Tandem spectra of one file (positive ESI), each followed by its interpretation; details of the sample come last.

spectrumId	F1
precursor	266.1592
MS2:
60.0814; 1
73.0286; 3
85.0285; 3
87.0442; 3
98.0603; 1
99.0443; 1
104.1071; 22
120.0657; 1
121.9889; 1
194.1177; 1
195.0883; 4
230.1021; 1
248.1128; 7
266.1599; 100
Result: Likely formula C11H24NO6 ([M]+, ion C11H24NO6+). Likely class: Organooxygen compounds.
Peak formulas, by exact mass: 266.1599 C11H24NO6+ (precursor); 194.1177 C11H16NO2+ (H8O4 lost); 120.0657 C4H10NO3+; 104.1071 C5H14NO+; 99.0443 C5H7O2+; 98.0603 C5H8NO+; 87.0442 C4H7O2+; 85.0285 C4H5O2+; 73.0286 C3H5O2+; 60.0814 C3H10N+
Chance of each structure for C11H24NO6 [M]+: C[N+](C)(C)CCOC1OC(CO)C(O)C(O)C1O, p=0.43; C[N+](C)(C)CCOCC1OC(O)C(O)C(O)C1O, p=0.30; other, p=0.27

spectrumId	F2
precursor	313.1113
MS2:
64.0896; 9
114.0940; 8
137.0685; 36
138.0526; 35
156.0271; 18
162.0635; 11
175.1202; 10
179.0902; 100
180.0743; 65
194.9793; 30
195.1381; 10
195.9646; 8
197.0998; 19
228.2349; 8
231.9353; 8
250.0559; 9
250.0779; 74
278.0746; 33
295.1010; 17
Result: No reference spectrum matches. No formula scored well. Neutral losses: H2O to 295.1010, H2O + NH3 to 278.0746.

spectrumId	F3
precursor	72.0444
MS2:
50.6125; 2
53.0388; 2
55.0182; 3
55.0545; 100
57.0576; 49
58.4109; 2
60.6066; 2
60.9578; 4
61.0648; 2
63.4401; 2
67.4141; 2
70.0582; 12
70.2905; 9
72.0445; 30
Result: Ion formula probably C3H6NO+. Much of the strong signal is not assigned to this ion.

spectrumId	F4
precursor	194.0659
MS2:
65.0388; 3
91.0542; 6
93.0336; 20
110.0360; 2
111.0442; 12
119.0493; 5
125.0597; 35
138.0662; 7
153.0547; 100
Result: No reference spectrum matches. No formula scored well. By mass alone: 138.0662 C6H8N3O+, 125.0597 C7H9O2+.

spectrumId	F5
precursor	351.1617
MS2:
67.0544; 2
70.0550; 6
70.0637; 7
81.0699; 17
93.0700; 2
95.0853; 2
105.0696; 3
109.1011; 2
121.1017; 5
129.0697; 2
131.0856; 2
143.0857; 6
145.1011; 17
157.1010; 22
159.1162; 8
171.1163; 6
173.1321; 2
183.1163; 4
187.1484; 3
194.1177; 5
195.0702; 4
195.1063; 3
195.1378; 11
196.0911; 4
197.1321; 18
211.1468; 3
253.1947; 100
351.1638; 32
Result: Ion formula probably C19H27O4S+.
Peak formulas, by exact mass: 351.1638 C19H27O4S+ (precursor); 253.1947 C19H25+ (H2O4S lost); 197.1321 C15H17+; 195.1378 C12H19O2+; 171.1163 C13H15+; 159.1162 C12H15+; 157.1010 C12H13+; 145.1011 C11H13+; 143.0857 C11H11+; 121.1017 C9H13+; 81.0699 C6H9+

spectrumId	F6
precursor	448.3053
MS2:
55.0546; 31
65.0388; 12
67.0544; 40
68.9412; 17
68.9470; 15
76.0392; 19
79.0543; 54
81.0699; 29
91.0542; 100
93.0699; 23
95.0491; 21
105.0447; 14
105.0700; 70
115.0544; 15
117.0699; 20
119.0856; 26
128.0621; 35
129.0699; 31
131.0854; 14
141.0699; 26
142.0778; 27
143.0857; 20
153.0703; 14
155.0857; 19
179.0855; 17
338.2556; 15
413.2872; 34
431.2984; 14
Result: Ion formula probably C26H42NO5+. The call may need more than this one scan.
Peak formulas, by exact mass: 179.0855 C14H11+; 155.0857 C12H11+; 153.0703 C12H9+; 143.0857 C11H11+; 142.0778 C11H10+•; 141.0699 C11H9+; 131.0854 C10H11+; 129.0699 C10H9+; 128.0621 C10H8+•; 119.0856 C9H11+; 117.0699 C9H9+; 115.0544 C9H7+; 105.0700 C8H9+; 95.0491 C6H7O+; 93.0699 C7H9+; 91.0542 C7H7+; 81.0699 C6H9+; 79.0543 C6H7+; 76.0392 C2H6NO2+; 67.0544 C5H7+; 65.0388 C5H5+; 55.0546 C4H7+

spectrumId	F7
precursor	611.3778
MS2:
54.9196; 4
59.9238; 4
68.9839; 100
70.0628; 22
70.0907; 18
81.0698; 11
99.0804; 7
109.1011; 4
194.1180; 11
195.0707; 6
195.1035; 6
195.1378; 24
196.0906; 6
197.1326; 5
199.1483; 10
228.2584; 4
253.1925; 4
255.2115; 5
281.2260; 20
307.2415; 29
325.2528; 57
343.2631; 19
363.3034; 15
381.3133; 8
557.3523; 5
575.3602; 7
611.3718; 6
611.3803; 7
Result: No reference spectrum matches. No formula scored well. By mass alone: 99.0804 C6H11O+, 81.0698 C6H9+.

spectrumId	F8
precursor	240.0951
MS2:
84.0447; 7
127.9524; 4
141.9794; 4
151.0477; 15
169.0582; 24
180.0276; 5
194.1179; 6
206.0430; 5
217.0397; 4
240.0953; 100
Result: Tentatively Alanyl-l-glutamine, CC(N)C(=O)NC(CCC(N)=O)C(=O)O or a related isomer (C8H15N3O4, [M+Na]+).
Peak formulas, by exact mass: 240.0953 C8H15N3NaO4+ (precursor); 180.0276 C6H7NNaO4+ (C2H8N2 lost); 169.0582 C5H10N2NaO3+ (C3H5NO lost); 151.0477 C5H8N2NaO2+ (C3H7NO2 lost); 84.0447 C4H6NO+
Chance of each structure for C8H15N3O4 [M+Na]+: Alanyl-l-glutamine, CC(N)C(=O)NC(CCC(N)=O)C(=O)O, p=0.56; other, p=0.44

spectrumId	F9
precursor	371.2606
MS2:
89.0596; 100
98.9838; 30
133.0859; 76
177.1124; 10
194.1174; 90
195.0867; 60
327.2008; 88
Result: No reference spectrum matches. No formula scored well. By mass alone: 133.0859 C6H13O3+, 89.0596 C4H9O2+. Possible markers: 133.0859 (polyethylene glycol unit), 89.0596 (polyethylene glycol unit).

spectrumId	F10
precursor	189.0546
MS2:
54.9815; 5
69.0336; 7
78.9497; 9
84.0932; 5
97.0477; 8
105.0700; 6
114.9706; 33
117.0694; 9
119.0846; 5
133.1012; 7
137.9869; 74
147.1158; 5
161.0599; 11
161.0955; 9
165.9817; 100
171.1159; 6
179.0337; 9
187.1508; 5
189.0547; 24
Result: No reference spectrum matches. No formula scored well. Neutral losses: CO to 161.0599. By mass alone: 117.0694 C9H9+, 69.0336 C4H5O+.

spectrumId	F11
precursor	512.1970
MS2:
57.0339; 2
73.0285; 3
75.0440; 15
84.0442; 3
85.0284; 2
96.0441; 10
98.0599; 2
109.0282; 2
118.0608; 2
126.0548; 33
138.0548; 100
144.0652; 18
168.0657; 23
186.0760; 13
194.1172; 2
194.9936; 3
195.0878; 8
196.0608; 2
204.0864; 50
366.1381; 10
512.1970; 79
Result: Tentatively globo-H, CC(=O)NC1C(O)OC(CO)C(O)C1OC1OC(CO)C(O)C(O)C1OC1OC(C)C(O)C(O)C1O or a related isomer (C20H35NO15, [M+H-H2O]+). Likely class: Organooxygen compounds.
Peak formulas, by exact mass: 512.1970 C20H34NO14+ (precursor); 366.1381 C14H24NO10+; 204.0864 C8H14NO5+; 186.0760 C8H12NO4+; 168.0657 C8H10NO3+; 144.0652 C6H10NO3+; 138.0548 C7H8NO2+; 126.0548 C6H8NO2+; 96.0441 C5H6NO+; 75.0440 C3H7O2+
Chance of each structure for C20H35NO15 [M+H-H2O]+: globo-H, CC(=O)NC1C(O)OC(CO)C(O)C1OC1OC(CO)C(O)C(O)C1OC1OC(C)C(O)C(O)C1O, p=0.31; Glycan Le-X Trisaccharide, CC(=O)NC1C(O)OC(CO)C(OC2OC(CO)C(O)C(O)C2O)C1OC1OC(C)C(O)C(O)C1O, p=0.08; Glycan Le-A Trisaccharide, CC(=O)NC1C(O)OC(CO)C(OC2OC(C)C(O)C(O)C2O)C1OC1OC(CO)C(O)C(O)C1O, p=0.06; other, p=0.55

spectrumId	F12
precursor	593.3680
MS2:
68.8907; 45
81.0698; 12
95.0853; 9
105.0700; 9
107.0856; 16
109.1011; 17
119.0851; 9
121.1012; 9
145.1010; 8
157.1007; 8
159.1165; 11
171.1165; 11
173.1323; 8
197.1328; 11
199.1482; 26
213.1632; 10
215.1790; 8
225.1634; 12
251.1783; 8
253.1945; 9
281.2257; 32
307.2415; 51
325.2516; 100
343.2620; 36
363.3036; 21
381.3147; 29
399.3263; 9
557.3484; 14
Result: Ion formula probably C33H53O9+.
Peak formulas, by exact mass: 557.3484 C33H49O7+ (2 H2O lost); 399.3263 C27H43O2+; 381.3147 C27H41O+; 363.3036 C27H39+; 343.2620 C23H35O2+; 325.2516 C23H33O+; 307.2415 C23H31+; 281.2257 C21H29+; 253.1945 C19H25+; 251.1783 C19H23+; 225.1634 C17H21+; 215.1790 C16H23+; 213.1632 C16H21+; 199.1482 C15H19+; 197.1328 C15H17+; 173.1323 C13H17+; 171.1165 C13H15+; 159.1165 C12H15+; 157.1007 C12H13+; 145.1010 C11H13+; 121.1012 C9H13+; 119.0851 C9H11+; 109.1011 C8H13+; 107.0856 C8H11+; 105.0700 C8H9+; 95.0853 C7H11+; 81.0698 C6H9+

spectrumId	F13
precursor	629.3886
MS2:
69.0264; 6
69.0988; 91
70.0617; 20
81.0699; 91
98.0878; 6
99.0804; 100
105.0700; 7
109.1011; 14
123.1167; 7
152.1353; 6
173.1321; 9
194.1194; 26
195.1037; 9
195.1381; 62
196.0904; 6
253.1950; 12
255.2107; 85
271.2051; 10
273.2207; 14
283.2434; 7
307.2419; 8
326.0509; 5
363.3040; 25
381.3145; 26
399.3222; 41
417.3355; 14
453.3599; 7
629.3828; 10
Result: Ion formula probably C33H57O11+. The call may need more than this one scan.
Peak formulas, by exact mass: 629.3828 C33H57O11+ (precursor); 417.3355 C27H45O3+; 307.2419 C23H31+; 273.2207 C19H29O+; 271.2051 C19H27O+; 255.2107 C19H27+; 253.1950 C19H25+; 195.1381 C12H19O2+; 173.1321 C13H17+; 123.1167 C9H15+; 109.1011 C8H13+; 105.0700 C8H9+; 99.0804 C6H11O+; 81.0699 C6H9+

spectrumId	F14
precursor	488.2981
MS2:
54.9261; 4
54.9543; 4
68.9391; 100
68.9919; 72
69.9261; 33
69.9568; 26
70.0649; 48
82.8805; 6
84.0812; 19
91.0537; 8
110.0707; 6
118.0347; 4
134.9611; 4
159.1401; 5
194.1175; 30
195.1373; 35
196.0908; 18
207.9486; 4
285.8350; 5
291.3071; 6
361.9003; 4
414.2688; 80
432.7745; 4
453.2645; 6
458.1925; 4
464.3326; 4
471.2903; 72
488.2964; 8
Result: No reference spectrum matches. No formula scored well. By mass alone: 110.0707 C5H8N3+, 91.0537 C7H7+, 84.0812 C5H10N+, 70.0649 C4H8N+. Possible markers: 84.0812 (lysine or pipecolate immonium), 70.0649 (proline immonium).

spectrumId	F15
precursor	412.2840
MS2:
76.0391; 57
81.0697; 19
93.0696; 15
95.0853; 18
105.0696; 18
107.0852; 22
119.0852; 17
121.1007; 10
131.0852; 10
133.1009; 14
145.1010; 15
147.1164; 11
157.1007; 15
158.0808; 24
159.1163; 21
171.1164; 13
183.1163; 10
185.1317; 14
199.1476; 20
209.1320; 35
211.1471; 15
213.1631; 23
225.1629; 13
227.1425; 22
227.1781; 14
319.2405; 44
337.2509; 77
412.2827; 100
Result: Likely formula C26H41NO5 ([M+H-2H2O]+, ion C26H38NO3+). Likely class: Steroids and steroid derivatives.
Peak formulas, by exact mass: 412.2827 C26H38NO3+ (precursor); 319.2405 C24H31+ (C2H7NO3 lost); 227.1425 C16H19O+; 225.1629 C17H21+; 213.1631 C16H21+; 211.1471 C16H19+; 209.1320 C16H17+; 199.1476 C15H19+; 185.1317 C14H17+; 183.1163 C14H15+; 171.1164 C13H15+; 159.1163 C12H15+; 158.0808 C7H12NO3+; 157.1007 C12H13+; 147.1164 C11H15+; 145.1010 C11H13+; 133.1009 C10H13+; 131.0852 C10H11+; 121.1007 C9H13+; 119.0852 C9H11+; 107.0852 C8H11+; 105.0696 C8H9+; 95.0853 C7H11+; 93.0696 C7H9+; 81.0697 C6H9+; 76.0391 C2H6NO2+

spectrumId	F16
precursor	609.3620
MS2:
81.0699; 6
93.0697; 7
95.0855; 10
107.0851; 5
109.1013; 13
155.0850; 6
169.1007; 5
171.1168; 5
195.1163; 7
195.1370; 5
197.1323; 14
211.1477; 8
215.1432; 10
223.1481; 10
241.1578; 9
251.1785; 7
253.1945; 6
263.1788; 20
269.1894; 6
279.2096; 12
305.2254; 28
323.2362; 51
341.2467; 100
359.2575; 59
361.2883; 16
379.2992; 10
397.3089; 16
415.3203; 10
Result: Ion formula probably C33H53O10+.
Peak formulas, by exact mass: 415.3203 C27H43O3+; 397.3089 C27H41O2+; 379.2992 C27H39O+; 359.2575 C23H35O3+; 341.2467 C23H33O2+; 323.2362 C23H31O+; 305.2254 C23H29+; 279.2096 C21H27+; 269.1894 C19H25O+; 263.1788 C20H23+; 253.1945 C19H25+; 251.1785 C19H23+; 241.1578 C17H21O+; 223.1481 C17H19+; 215.1432 C15H19O+; 211.1477 C16H19+; 197.1323 C15H17+; 195.1370 C12H19O2+; 195.1163 C15H15+; 171.1168 C13H15+; 169.1007 C13H13+; 155.0850 C12H11+; 109.1013 C8H13+; 107.0851 C8H11+; 95.0855 C7H11+; 93.0697 C7H9+; 81.0699 C6H9+

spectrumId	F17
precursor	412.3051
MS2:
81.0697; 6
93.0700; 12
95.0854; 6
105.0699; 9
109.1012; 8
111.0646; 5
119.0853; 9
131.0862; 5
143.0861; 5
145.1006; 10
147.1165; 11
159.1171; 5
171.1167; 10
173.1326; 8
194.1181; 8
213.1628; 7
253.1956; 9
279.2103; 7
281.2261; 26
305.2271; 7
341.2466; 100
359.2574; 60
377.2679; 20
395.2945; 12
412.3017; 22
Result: Tentatively Norcholic acid, CC(CC(=O)O)C1CCC2C3C(O)CC4CC(O)CCC4(C)C3CC(O)C12C (C23H38O5, [M+NH4]+). Likely class: Steroids and steroid derivatives.
Peak formulas, by exact mass: 412.3017 C23H42NO5+ (precursor); 377.2679 C23H37O4+ (H2O + NH3 lost); 359.2574 C23H35O3+ (2 H2O + NH3 lost); 341.2466 C23H33O2+ (H9NO3 lost); 281.2261 C21H29+; 279.2103 C21H27+; 213.1628 C16H21+; 194.1181 C11H16NO2+; 173.1326 C13H17+; 171.1167 C13H15+; 159.1171 C12H15+; 147.1165 C11H15+; 145.1006 C11H13+; 143.0861 C11H11+; 131.0862 C10H11+; 119.0853 C9H11+; 109.1012 C8H13+; 105.0699 C8H9+; 95.0854 C7H11+; 93.0700 C7H9+; 81.0697 C6H9+
Chance of each structure for C23H38O5 [M+NH4]+: Norcholic acid, CC(CC(=O)O)C1CCC2C3C(O)CC4CC(O)CCC4(C)C3CC(O)C12C, p=0.51; CC(CCC(=O)O)C1CCC2C1C(O)CC1C2C(O)CC2CC(O)CCC21C, p=0.08; CC(CCC(=O)O)C1CCC2C3C(O)CC4CC(O)CCC4C3CC(O)C12C, p=0.05; Noravicholic acid, CC(CC(=O)O)C1C(O)CC2C3C(O)CC4CC(O)CCC4(C)C3CCC21C, p=0.04; CC(CCC(=O)O)C1C(O)CC2C1CCC1C2C(O)CC2CC(O)CCC21C, p=0.04; other, p=0.28

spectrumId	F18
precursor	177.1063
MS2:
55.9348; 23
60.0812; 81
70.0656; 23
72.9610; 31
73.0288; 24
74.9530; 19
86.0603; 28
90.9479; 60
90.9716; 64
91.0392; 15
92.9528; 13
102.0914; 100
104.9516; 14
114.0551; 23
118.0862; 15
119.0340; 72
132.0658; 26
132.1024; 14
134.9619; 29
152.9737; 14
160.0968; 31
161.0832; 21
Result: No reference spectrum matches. No formula scored well. By mass alone: 102.0914 C5H12NO+, 86.0603 C4H8NO+, 70.0656 C4H8N+, 60.0812 C3H10N+. Possible markers: 70.0656 (proline immonium).

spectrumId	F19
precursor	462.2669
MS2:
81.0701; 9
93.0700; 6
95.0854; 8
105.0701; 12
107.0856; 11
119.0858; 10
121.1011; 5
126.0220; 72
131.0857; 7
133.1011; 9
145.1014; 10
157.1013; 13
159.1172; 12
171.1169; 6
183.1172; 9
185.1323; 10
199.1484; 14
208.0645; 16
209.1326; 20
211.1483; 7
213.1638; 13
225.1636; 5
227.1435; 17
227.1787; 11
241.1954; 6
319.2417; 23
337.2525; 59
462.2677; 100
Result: Ion formula probably C26H40NO4S+.
Peak formulas, by exact mass: 462.2677 C26H40NO4S+ (precursor); 337.2525 C24H33O+; 319.2417 C24H31+; 241.1954 C18H25+; 227.1787 C17H23+; 227.1435 C16H19O+; 225.1636 C17H21+; 213.1638 C16H21+; 211.1483 C16H19+; 209.1326 C16H17+; 208.0645 C7H14NO4S+; 199.1484 C15H19+; 185.1323 C14H17+; 183.1172 C14H15+; 171.1169 C13H15+; 159.1172 C12H15+; 157.1013 C12H13+; 145.1014 C11H13+; 133.1011 C10H13+; 131.0857 C10H11+; 126.0220 C2H8NO3S+; 121.1011 C9H13+; 119.0858 C9H11+; 107.0856 C8H11+; 105.0701 C8H9+; 95.0854 C7H11+; 93.0700 C7H9+; 81.0701 C6H9+
